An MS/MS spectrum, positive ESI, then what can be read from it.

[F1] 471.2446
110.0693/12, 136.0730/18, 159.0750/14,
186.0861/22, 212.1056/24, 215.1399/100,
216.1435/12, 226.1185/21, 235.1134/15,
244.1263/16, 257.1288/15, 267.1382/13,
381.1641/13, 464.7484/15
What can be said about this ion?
Unassigned. It comes off at 2.6 min.

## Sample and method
Organism: Homo sapiens
Mass spectrometer: maXis
Preparation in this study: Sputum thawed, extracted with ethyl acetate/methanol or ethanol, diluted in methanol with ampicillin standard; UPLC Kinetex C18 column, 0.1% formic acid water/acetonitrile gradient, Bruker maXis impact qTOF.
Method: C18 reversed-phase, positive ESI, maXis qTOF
Material: sputum
Study: Cross Sectional CF Sputum Samples
Accession: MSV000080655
